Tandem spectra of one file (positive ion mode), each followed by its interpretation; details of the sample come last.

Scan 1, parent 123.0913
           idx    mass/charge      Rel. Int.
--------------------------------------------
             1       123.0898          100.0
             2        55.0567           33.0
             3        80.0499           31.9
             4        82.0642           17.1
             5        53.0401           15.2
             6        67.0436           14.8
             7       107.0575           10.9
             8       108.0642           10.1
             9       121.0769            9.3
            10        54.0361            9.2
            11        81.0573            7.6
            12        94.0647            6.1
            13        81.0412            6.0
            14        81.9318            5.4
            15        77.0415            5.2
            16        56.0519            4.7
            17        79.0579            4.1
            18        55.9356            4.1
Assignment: Low-mass fragments fit 94.0647 C6H8N+, 80.0499 C5H6N+. No confident formula. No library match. Observed at 4.3 min.

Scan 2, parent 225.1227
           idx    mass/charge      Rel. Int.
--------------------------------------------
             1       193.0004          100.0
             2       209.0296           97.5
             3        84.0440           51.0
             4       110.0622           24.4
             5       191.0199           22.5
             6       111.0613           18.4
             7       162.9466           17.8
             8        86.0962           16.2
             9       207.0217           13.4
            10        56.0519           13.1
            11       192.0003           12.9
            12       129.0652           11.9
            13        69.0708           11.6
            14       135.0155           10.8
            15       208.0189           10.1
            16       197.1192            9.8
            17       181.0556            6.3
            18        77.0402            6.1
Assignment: Ion formula probably C11H17N2O3+. Some main peaks are unassigned, so the spectrum may be mixed. Observed at 4.3 min.

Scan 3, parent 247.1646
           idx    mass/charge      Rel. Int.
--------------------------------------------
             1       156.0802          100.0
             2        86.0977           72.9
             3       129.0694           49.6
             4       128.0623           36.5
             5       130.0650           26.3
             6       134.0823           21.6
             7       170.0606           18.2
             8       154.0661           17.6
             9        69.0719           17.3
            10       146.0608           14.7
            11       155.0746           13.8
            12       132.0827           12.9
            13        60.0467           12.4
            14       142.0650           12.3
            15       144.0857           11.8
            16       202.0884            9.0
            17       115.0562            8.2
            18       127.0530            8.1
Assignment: Ion formula probably C11H23N2O4+. This scan alone may not settle the call. Some main peaks are unassigned, so the spectrum may be mixed. Observed at 4.3 min.

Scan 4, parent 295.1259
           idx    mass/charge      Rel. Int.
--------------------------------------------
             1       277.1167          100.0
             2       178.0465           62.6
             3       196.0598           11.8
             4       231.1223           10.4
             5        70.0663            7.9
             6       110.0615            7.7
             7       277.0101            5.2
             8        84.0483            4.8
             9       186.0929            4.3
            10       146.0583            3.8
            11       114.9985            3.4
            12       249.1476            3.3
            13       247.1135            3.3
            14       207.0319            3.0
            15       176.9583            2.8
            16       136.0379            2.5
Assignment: Precursor loses H2O to 277.1167. Low-mass fragments fit 70.0663 C4H8N+. No confident formula. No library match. Observed at 4.3 min.

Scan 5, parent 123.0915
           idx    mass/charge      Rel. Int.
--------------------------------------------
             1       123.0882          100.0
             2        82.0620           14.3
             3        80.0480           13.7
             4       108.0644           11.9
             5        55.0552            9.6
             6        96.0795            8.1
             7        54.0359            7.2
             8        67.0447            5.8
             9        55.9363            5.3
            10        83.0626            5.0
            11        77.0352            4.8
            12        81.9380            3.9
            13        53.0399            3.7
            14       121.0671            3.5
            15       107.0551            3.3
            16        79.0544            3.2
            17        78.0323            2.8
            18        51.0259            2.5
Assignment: Low-mass fragments fit 79.0544 C6H7+, 55.0552 C4H7+. No confident formula. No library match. Observed at 4.3 min.

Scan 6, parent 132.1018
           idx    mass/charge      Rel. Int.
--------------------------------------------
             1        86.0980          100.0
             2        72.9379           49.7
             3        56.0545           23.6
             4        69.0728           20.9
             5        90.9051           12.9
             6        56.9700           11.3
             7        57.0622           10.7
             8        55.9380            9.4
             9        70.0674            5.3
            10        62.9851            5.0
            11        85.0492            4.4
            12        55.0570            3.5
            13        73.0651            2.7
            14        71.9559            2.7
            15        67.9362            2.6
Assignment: Ion formula C6H14NO2+; adduct and structure open. Some main peaks are unassigned, so the spectrum may be mixed. Observed at 4.3 min.

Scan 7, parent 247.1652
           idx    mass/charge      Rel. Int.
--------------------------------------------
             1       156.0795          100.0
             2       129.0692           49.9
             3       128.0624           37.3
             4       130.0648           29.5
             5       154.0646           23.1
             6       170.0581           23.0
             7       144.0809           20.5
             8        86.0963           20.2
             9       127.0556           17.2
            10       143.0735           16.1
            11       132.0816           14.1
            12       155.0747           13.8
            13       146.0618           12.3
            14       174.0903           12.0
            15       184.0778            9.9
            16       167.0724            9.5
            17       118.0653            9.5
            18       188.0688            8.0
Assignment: Ion C11H23N2O4+, likely [M+H]+ of C11H22N2O4; structure open. Likely class: Carboxylic acids and derivatives. Observed at 4.3 min.
Fragment ions: 86.0963 = C5H12N+; 118.0653 = C8H8N+; 128.0624 = C10H8+•; 129.0692 = C10H9+; 130.0648 = C9H8N+; 132.0816 = C9H10N+; 143.0735 = C10H9N+•; 144.0809 = C10H10N+

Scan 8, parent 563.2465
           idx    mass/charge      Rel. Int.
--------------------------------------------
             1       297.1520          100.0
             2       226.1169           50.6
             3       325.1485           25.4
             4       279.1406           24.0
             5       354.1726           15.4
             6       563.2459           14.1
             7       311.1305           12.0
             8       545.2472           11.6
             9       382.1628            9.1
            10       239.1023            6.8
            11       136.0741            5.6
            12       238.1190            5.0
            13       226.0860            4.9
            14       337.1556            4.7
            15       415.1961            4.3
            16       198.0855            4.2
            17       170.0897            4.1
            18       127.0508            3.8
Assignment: Ion formula probably C25H35N6O9+. Observed at 4.4 min.
Fragment ions: 226.0860 = C14H12NO2+; 238.1190 = C11H16N3O3+; 239.1023 = C11H15N2O4+; 279.1406 = C8H19N6O5+; 297.1520 = C8H21N6O6+; 337.1556 = C20H21N2O3+; 382.1628 = C17H24N3O7+; 563.2459 = precursor

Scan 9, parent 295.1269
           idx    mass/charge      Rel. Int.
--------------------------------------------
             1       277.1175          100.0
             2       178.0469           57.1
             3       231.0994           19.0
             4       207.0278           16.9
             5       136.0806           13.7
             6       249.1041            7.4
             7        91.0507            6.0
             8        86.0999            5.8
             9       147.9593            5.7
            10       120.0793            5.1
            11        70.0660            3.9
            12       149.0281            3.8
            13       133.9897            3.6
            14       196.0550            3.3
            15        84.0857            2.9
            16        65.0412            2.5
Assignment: Ion formula probably C14H19N2O5+. This spectrum alone may not be enough to confirm it. Observed at 4.4 min.
Structure candidates for C14H18N2O5 [M+H]+, most likely first: NC(=O)CCC(NC(Cc1ccccc1)C(=O)O)C(=O)O 18%; Glutamylphenylalanine, NC(CCC(=O)NC(Cc1ccccc1)C(=O)O)C(=O)O 3%; something else 79%
Fragment ions: 91.0507 = C2H7N2O2+; 207.0278 = C10H7O5+; 231.0994 = C9H15N2O5+; 277.1175 = C14H17N2O4+

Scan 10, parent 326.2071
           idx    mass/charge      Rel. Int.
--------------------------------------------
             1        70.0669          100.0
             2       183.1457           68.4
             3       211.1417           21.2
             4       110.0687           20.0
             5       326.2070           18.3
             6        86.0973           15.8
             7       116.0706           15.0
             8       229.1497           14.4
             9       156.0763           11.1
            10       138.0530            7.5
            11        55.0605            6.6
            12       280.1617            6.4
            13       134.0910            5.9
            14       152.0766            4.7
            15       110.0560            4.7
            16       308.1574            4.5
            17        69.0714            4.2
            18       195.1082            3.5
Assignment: Low-mass fragments fit 116.0706 C5H10NO2+, 86.0973 C5H12N+. No confident formula. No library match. Observed at 4.4 min.

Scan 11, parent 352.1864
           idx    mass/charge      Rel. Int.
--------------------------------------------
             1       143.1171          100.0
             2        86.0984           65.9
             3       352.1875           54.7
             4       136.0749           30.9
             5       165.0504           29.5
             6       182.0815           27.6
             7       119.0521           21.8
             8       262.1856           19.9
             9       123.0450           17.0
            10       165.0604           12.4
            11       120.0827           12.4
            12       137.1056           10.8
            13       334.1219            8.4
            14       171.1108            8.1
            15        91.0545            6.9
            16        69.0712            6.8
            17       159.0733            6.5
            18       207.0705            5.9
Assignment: [M+H]+ of C17H25N3O5; a weak lead is Gly-Ile-Tyr, CCC(C)C(NC(=O)CN)C(=O)NC(Cc1ccc(O)cc1)C(=O)O or something close to it. This scan alone may not settle the call. Observed at 4.4 min.
Structure candidates for C17H25N3O5 [M+H]+, most likely first: Gly-Ile-Tyr, CCC(C)C(NC(=O)CN)C(=O)NC(Cc1ccc(O)cc1)C(=O)O 10%; Gly-Leu-Tyr, CC(C)CC(NC(=O)CN)C(=O)NC(Cc1ccc(O)cc1)C(=O)O 7%; Leu-Gly-Tyr, CC(C)CC(N)C(=O)NCC(=O)NC(Cc1ccc(O)cc1)C(=O)O 5%; Ile-Gly-Tyr, CCC(C)C(N)C(=O)NCC(=O)NC(Cc1ccc(O)cc1)C(=O)O 4%; something else 74%
Fragment ions: 91.0545 = C7H7+; 123.0450 = C7H7O2+; 136.0749 = C8H10NO+; 143.1171 = C7H15N2O+; 165.0504 = C4H9N2O5+; 182.0815 = C9H12NO3+; 352.1875 = precursor

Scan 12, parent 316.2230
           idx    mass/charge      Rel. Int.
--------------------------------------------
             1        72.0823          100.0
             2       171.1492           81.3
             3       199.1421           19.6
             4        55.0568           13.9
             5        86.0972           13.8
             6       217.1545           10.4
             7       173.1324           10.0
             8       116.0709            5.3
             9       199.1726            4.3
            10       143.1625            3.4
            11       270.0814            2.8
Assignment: Low-mass fragments fit 116.0709 C5H10NO2+, 86.0972 C5H12N+. No confident formula. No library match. Observed at 4.4 min.

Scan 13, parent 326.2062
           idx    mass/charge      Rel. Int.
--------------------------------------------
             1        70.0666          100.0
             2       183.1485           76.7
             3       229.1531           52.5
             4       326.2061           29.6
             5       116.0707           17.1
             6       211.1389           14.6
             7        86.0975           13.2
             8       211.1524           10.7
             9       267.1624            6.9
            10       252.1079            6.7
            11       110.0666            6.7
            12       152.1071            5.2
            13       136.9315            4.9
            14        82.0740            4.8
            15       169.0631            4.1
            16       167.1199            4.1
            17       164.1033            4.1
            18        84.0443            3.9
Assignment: Ion formula probably C16H28N3O4+. This scan alone may not settle the call. Observed at 4.4 min.

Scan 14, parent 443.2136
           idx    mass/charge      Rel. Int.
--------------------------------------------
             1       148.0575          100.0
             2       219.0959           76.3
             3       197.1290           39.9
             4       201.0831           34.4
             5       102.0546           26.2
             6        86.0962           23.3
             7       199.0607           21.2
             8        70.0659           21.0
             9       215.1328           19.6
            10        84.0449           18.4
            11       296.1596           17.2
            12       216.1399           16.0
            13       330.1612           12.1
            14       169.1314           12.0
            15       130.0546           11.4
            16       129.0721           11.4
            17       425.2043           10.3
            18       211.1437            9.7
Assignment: Precursor loses H2O to 425.2043. Low-mass fragments fit 102.0546 C4H8NO2+, 86.0962 C5H12N+, 84.0449 C4H6NO+, 70.0659 C4H8N+. No confident formula. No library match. Observed at 4.4 min.

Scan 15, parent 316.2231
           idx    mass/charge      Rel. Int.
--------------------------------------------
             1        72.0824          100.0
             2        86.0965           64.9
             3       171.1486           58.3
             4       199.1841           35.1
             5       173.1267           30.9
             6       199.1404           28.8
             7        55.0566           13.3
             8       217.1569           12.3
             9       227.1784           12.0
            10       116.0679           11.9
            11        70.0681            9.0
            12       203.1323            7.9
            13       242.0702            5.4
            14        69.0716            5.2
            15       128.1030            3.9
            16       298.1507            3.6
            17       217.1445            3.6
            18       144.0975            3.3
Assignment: Ion formula C15H30N3O4+; adduct and structure open. This scan alone may not settle the call. Some main peaks are unassigned, so the spectrum may be mixed. Observed at 4.4 min.

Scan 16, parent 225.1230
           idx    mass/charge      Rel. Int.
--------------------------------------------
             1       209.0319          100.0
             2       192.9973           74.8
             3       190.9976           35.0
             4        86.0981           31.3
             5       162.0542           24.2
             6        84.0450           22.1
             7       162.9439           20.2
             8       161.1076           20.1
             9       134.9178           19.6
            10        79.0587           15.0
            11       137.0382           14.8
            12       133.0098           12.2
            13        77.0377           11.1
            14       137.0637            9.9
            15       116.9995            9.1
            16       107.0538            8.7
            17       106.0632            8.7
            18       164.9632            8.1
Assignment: Ion C11H17N2O3+, likely [M+H]+ of C11H16N2O3; structure open. Some main peaks are unassigned, so the spectrum may be mixed. Observed at 4.5 min.

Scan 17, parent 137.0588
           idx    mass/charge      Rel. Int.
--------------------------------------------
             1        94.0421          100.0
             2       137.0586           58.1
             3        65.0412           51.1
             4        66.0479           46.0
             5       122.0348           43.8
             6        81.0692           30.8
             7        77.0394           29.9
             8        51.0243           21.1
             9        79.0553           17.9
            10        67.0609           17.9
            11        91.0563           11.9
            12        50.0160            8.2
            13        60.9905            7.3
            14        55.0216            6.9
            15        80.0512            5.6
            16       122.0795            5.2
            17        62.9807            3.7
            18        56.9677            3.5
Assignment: Low-mass fragments fit 79.0553 C6H7+, 77.0394 C6H5+. No confident formula. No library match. Observed at 4.5 min.

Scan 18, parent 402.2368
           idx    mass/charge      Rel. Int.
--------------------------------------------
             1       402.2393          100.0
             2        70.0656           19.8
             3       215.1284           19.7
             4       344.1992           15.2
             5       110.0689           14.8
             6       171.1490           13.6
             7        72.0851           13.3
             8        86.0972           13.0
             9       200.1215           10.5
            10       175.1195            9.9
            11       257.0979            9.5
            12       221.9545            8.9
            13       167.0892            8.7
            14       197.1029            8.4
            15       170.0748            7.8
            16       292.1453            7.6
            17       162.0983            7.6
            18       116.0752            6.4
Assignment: Low-mass fragments fit 86.0972 C5H12N+, 70.0656 C4H8N+. No confident formula. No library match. Observed at 4.5 min.

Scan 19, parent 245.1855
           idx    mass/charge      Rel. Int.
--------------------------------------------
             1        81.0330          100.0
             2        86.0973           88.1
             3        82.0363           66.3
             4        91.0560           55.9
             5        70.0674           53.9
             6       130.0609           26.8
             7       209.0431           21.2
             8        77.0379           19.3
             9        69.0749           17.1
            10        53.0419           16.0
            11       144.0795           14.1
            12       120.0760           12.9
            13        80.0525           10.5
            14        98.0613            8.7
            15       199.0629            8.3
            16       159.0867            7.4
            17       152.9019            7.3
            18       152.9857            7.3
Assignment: Ion formula probably C12H25N2O3+. This spectrum alone may not be enough to confirm it. Observed at 4.5 min.

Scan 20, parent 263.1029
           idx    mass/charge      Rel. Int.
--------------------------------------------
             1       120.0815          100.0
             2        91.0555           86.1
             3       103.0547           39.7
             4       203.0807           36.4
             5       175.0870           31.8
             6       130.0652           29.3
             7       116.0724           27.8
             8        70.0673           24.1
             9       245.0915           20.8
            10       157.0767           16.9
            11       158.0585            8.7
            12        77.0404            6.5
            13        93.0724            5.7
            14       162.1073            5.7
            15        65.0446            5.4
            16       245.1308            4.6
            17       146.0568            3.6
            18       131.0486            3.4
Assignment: [M+H]+ of C13H14N2O4; a weak lead is O=C(O)CC1NC(=O)C(Cc2ccccc2)NC1=O or something close to it. Likely class: Carboxylic acids and derivatives. Observed at 4.5 min.
Structure candidates for C13H14N2O4 [M+H]+, most likely first: O=C(O)CC1NC(=O)C(Cc2ccccc2)NC1=O 63%; 6-amino-3-benzyl-1,4-oxazocane-2,5,8-trione, NC1CC(=O)OC(=O)C(Cc2ccccc2)NC1=O 6%; something else 31%
Fragment ions: 91.0555 = C7H7+; 103.0547 = C8H7+; 120.0815 = C8H10N+; 130.0652 = C9H8N+; 157.0767 = C10H9N2+; 175.0870 = C10H11N2O+; 203.0807 = C11H11N2O2+; 245.0915 = C13H13N2O3+

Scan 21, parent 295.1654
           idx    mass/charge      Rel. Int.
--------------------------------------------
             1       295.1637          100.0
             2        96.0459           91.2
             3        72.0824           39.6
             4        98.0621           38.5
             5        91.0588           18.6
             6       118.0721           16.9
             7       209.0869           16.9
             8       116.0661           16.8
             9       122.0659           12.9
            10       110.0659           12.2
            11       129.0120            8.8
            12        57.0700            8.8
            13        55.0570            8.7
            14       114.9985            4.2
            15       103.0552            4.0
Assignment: Ion formula probably C15H23N2O4+. This scan alone may not settle the call. Some main peaks are unassigned, so the spectrum may be mixed. Observed at 4.5 min.

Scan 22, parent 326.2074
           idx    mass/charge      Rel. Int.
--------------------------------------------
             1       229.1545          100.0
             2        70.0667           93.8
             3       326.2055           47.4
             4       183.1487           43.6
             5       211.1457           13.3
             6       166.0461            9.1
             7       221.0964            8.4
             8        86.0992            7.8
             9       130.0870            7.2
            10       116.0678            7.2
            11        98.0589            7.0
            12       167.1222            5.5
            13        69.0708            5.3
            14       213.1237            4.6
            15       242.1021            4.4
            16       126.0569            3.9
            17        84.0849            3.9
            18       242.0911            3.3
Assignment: Ion C16H28N3O4+, likely [M+H]+ of C16H27N3O4; structure open. This scan alone may not settle the call. Observed at 4.5 min.
Structure candidates for C16H27N3O4 [M+H]+, most likely first: Pro-Pro-Ile, CCC(C)C(NC(=O)C1CCCN1C(=O)C1CCCN1)C(=O)O 8%; Pro-Pro-Leu, CC(C)CC(NC(=O)C1CCCN1C(=O)C1CCCN1)C(=O)O 7%; something else 85%
Fragment ions: 69.0708 = C5H9+; 130.0870 = C6H12NO2+; 183.1487 = C10H19N2O+; 211.1457 = C11H19N2O2+; 213.1237 = C10H17N2O3+; 229.1545 = C11H21N2O3+; 326.2055 = precursor

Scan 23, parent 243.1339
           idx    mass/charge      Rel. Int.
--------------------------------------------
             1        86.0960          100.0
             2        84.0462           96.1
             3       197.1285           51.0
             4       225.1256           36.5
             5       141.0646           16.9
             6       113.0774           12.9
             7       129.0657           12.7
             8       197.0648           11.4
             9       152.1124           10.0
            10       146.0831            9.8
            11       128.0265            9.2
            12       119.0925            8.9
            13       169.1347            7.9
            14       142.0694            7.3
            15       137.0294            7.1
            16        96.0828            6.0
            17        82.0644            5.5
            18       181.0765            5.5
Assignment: Ion formula probably C11H19N2O4+. This scan alone may not settle the call. Observed at 4.6 min.

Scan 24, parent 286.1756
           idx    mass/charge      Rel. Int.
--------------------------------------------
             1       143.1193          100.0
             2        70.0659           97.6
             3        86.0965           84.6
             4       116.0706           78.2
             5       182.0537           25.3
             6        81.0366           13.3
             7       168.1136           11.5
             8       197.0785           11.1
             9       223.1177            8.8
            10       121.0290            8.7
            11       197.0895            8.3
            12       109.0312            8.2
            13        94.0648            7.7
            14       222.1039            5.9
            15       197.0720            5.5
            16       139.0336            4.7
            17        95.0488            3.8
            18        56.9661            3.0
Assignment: Ion formula C13H24N3O4+; adduct and structure open. Likely class: Carboxylic acids and derivatives. May be an in-source fragment. Observed at 4.6 min.
Fragment ions: 70.0659 = C4H8N+; 86.0965 = C5H12N+; 94.0648 = C6H8N+; 116.0706 = C5H10NO2+; 121.0290 = C7H5O2+; 168.1136 = C8H14N3O+; 197.0785 = C8H11N3O3+•

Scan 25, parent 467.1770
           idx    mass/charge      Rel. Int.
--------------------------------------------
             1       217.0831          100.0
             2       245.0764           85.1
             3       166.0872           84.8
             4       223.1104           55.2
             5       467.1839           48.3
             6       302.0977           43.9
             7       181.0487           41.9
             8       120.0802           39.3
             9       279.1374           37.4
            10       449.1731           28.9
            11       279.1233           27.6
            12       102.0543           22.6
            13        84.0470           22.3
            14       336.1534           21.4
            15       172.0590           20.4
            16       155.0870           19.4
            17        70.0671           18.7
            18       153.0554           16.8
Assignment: Ion formula probably C20H27N4O9+. Observed at 4.6 min.
Fragment ions: 102.0543 = C4H8NO2+; 120.0802 = C8H10N+; 153.0554 = C8H9O3+; 166.0872 = C9H12NO2+; 172.0590 = C5H8N4O3+•; 217.0831 = C8H13N2O5+; 223.1104 = C14H13N3+•; 245.0764 = C9H13N2O6+; 279.1233 = C15H19O5+; 302.0977 = C11H16N3O7+

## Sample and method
Source given for the study: vinegar
MS platform: Agilent 5977B,  TripleTOF5600
Material: commercial vinegar
Dataset: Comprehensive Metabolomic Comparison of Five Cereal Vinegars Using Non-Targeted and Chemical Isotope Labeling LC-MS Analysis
